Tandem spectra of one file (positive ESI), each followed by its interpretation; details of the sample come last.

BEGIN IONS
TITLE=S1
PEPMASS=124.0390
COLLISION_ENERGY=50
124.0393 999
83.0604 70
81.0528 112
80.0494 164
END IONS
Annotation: C6H6NO2+; most likely C6H5NO2 as [M+H]+. No structure assigned. Retention time: 796 s.

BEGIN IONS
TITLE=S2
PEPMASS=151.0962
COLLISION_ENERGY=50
142.1523 232
62.6597 230
48.3695 227
45.8585 225
45.0335 999 C2H5O+ (C4H10O3 lost)
END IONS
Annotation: Likely Triethylene glycol, OCCOCCOCCO (C6H14O4, [M+H]+). This scan alone may not settle the call. (p = 0.72). Retention time: 801 s.
Chance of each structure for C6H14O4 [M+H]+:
Triethylene glycol, OCCOCCOCCO 0.72
other 0.28

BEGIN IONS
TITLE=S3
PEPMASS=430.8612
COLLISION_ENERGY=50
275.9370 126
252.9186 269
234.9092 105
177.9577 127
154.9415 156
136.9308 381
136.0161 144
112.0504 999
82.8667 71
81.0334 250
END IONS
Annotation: Reads as inorganic or metal-containing ion. (p = 0.80) The spectrum may be mixed. Retention time: 797 s.

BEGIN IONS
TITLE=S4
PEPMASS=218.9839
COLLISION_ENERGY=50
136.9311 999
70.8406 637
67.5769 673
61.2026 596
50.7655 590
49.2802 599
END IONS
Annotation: Reads as inorganic or metal-containing ion. This scan alone may not settle the call. (p = 0.78). Retention time: 800 s.

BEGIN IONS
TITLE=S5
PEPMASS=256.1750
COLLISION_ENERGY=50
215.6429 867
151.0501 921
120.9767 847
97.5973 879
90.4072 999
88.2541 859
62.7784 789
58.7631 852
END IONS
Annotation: Tentative composition C10H26NO6+. This ion alone may not settle the call. Some main peaks are unassigned, so the spectrum may be mixed. Retention time: 799 s.

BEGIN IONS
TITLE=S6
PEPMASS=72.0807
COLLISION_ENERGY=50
72.0808 999 precursor
55.0541 378 C4H7+ (NH3 lost)
44.0494 105 C2H6N+ (C2H4 lost)
END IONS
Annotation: C4H10N+; most likely C4H9N as [M+H]+. No structure assigned. (p = 0.88). Retention time: 800 s.
Chance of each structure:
Pyrrolidine, C1CCNC1 as [M+H]+ 0.22
1-aminobutan-2-ol, CCC(O)CN as [M+H-H2O]+ 0.03
other 0.75

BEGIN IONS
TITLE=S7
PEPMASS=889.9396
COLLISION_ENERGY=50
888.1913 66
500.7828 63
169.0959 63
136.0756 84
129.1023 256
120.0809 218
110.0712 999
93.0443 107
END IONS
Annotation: Fragments with one fitting formula: 136.0756 C8H10NO+, 129.1023 C6H13N2O+, 120.0809 C8H10N+, 110.0712 C5H8N3+, 93.0443 C5H5N2+. Possible markers: 120.0809 (phenylalanine immonium), 110.0712 (histidine immonium). Retention time: 801 s.

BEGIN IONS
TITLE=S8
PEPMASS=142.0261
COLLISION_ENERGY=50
96.9073 60
72.8148 55
44.0494 999 C2H6N+ (H3PO4 lost)
43.0788 48
END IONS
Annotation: [M+H]+ of C2H8NO4P; best candidate, uncertain: Ethanolamine phosphate, NCCOP(=O)(O)O. This scan alone may not settle the call. (p = 0.56). Retention time: 796 s.
Chance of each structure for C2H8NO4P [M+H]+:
Ethanolamine phosphate, NCCOP(=O)(O)O 0.56
other 0.44

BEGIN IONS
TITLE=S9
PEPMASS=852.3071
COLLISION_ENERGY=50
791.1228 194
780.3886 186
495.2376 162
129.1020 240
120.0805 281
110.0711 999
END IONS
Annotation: Fragments with one fitting formula: 129.1020 C6H13N2O+, 120.0805 C8H10N+, 110.0711 C5H8N3+. Possible markers: 120.0805 (phenylalanine immonium), 110.0711 (histidine immonium). The spectrum may be mixed. Retention time: 802 s.

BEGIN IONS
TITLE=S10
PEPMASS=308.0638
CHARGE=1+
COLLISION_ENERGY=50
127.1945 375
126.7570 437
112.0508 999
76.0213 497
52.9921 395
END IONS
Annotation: [M+H]+ of C9H14N3O7P; a weak lead is 2'-deoxycytidine 5'-monophosphate, Nc1ccn(C2CC(O)C(COP(=O)(O)O)O2)c(=O)n1 or something close to it. Some main peaks are unassigned, so the spectrum may be mixed. Retention time: 800 s.

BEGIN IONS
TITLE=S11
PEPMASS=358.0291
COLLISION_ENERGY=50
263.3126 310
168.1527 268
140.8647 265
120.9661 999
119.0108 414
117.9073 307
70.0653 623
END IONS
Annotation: Tentative composition C11H14NNaO9P+. This scan alone may not settle the call. Some main peaks are unassigned, so the spectrum may be mixed. Retention time: 798 s.

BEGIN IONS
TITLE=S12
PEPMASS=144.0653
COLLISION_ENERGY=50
144.0658 999 precursor
98.0602 336 C5H8NO+ (CH2O2 lost)
96.0443 226 C5H6NO+ (CH4O2 lost)
72.0809 507 C4H10N+ (C2O3 lost)
END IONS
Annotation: C6H10NO3+; most likely C6H9NO3 as [M+H]+. No structure assigned. (p = 0.85) The spectrum may be mixed. Retention time: 801 s.
Chance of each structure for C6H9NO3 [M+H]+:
Trimethadione, CN1C(=O)OC(C)(C)C1=O 0.32
other 0.68

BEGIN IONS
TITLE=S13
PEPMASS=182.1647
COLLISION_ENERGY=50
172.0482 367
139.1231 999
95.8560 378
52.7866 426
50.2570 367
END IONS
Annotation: C10H20N3+; most likely C10H19N3 as [M+H]+. No structure assigned. Some main peaks are unassigned, so the spectrum may be mixed. Retention time: 799 s.

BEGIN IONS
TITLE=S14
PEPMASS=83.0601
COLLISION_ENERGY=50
83.0603 278 precursor
42.0338 999 C2H4N+ (C2H3N lost)
END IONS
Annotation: Ion formula C4H7N2+; adduct and structure open. This scan alone may not settle the call. (p = 0.97). Retention time: 798 s.

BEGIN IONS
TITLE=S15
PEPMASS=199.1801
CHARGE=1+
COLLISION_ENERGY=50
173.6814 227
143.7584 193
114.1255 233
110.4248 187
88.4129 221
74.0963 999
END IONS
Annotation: Ion formula C11H23N2O+; adduct and structure open. This scan alone may not settle the call. Some main peaks are unassigned, so the spectrum may be mixed. Retention time: 797 s.

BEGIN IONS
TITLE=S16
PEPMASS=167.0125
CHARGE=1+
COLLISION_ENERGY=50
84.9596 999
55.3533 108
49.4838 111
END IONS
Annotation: Reads as inorganic or metal-containing ion. This scan alone may not settle the call. (p = 0.78). Retention time: 799 s.

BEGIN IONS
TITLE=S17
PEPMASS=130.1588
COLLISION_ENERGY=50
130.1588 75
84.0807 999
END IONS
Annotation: Tentative composition C8H20N+. Some main peaks are unassigned, so the spectrum may be mixed. The spectrum may be mixed. Retention time: 802 s.

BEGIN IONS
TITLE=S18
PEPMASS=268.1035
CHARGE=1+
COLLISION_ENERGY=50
190.0247 117
165.1341 125
141.7924 103
136.0619 999 C5H6N5+ (C5H8O4 lost)
85.5210 99
83.5108 126
51.5701 107
51.2625 123
END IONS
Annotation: Ion formula C10H14N5O4+; adduct and structure open. (p = 0.97). Retention time: 799 s.
Chance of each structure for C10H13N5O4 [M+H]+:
2-(hydroxymethyl)-5-(2-imino-1H-purin-9-yl)oxolane-3,4-diol, N=c1nc2c(c[nH]1)ncn2C1OC(CO)C(O)C1O 0.16
Adenosine, Nc1ncnc2c1ncn2C1OC(CO)C(O)C1O 0.05
2-(6-aminopurin-9-yl)oxane-3,4,5-triol, Nc1ncnc2c1ncn2C1OCC(O)C(O)C1O 0.05
other 0.74

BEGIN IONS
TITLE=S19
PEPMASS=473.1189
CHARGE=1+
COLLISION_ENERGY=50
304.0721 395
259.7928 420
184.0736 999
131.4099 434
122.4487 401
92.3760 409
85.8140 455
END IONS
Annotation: Ion formula C14H27N4O10P2+; adduct and structure open. This scan alone may not settle the call. Some main peaks are unassigned, so the spectrum may be mixed. Retention time: 796 s.

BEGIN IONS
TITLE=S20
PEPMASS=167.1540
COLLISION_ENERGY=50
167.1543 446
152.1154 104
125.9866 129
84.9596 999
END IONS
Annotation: Tentative composition C10H19N2+. Some main peaks are unassigned, so the spectrum may be mixed. The spectrum may be mixed. Retention time: 797 s.

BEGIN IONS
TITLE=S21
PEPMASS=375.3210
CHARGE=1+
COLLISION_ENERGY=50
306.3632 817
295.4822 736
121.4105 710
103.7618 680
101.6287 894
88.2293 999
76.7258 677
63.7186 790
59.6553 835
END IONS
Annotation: Tentative composition C20H43N2O4+. This scan alone may not settle the call. Some main peaks are unassigned, so the spectrum may be mixed. Retention time: 798 s.

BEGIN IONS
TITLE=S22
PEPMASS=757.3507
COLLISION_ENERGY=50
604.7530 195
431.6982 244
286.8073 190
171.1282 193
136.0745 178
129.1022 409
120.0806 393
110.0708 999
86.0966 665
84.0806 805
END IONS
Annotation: Fragments with one fitting formula: 129.1022 C6H13N2O+, 120.0806 C8H10N+, 110.0708 C5H8N3+, 86.0966 C5H12N+, 84.0806 C5H10N+. Possible markers: 120.0806 (phenylalanine immonium), 110.0708 (histidine immonium), 86.0966 (leucine or isoleucine immonium). The spectrum may be mixed. Retention time: 797 s.

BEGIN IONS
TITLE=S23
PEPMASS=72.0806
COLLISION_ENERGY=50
72.0806 999 precursor
58.0711 96
55.0542 319 C4H7+ (NH3 lost)
50.1481 88
44.0495 168 C2H6N+ (C2H4 lost)
41.8923 89
40.9290 84
END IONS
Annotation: C4H10N+; most likely C4H9N as [M+H]+. No structure assigned. (p = 0.83). Retention time: 796 s.
Chance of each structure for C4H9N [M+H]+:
Pyrrolidine, C1CCNC1 0.18
other 0.82

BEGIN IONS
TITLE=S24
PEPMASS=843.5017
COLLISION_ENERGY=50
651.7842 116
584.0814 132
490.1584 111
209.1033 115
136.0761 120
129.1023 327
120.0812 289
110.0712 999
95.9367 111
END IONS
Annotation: Fragments with one fitting formula: 129.1023 C6H13N2O+, 110.0712 C5H8N3+. Possible markers: 110.0712 (histidine immonium). The spectrum may be mixed. Retention time: 798 s.

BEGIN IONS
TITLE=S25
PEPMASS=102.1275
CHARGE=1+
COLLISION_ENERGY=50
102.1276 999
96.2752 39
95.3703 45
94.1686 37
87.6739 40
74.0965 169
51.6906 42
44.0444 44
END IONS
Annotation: Ion formula C6H16N+; adduct and structure open. This scan alone may not settle the call. Retention time: 801 s.

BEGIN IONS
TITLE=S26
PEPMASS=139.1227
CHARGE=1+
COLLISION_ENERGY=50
139.1230 999 precursor
124.0995 60
121.0391 59
111.0918 100 C6H11N2+ (C2H4 lost)
98.0968 109 C6H12N+ (C2H3N lost)
92.1106 125
64.0446 43
42.0339 84 C2H4N+ (C6H11N lost)
END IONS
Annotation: Ion formula C8H15N2+; adduct and structure open. (p = 1.00). Retention time: 796 s.

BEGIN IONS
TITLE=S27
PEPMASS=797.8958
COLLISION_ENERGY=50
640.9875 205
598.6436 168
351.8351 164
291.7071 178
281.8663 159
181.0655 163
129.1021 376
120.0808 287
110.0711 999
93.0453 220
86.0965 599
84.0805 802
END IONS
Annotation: Fragments with one fitting formula: 129.1021 C6H13N2O+, 120.0808 C8H10N+, 110.0711 C5H8N3+, 86.0965 C5H12N+, 84.0805 C5H10N+. Possible markers: 120.0808 (phenylalanine immonium), 110.0711 (histidine immonium), 86.0965 (leucine or isoleucine immonium). Retention time: 802 s.

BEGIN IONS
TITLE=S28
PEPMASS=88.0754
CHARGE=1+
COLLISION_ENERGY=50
88.0756 999 precursor
73.3576 114
70.0651 500 C4H8N+ (H2O lost)
46.2551 114
43.0178 278 C2H3O+ (C2H7N lost)
END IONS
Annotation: C4H10NO+; most likely C4H9NO as [M+H]+. No structure assigned. (p = 0.88). Retention time: 798 s.
Chance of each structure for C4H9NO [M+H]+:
Dimethylacetamide, CC(=O)N(C)C 0.24
3-aminobutan-2-one, CC(=O)C(C)N 0.07
pyrrolidin-3-ol, OC1CCNC1 0.04
2-(1-Aziridinyl)ethanol, OCCN1CC1 0.03
other 0.62

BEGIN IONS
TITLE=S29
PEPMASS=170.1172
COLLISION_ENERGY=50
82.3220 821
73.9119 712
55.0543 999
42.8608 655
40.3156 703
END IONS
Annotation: Ion formula C9H16NO2+; adduct and structure open. This scan alone may not settle the call. Some main peaks are unassigned, so the spectrum may be mixed. Retention time: 799 s.

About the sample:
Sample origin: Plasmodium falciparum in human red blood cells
Acquired on: Thermo Orbitrap Exploris 240
Treatment: vehicle (DMSO)
Time: 8 h
Material: red blood cells
Health: infected
Strain: PfD7-GFP
Sample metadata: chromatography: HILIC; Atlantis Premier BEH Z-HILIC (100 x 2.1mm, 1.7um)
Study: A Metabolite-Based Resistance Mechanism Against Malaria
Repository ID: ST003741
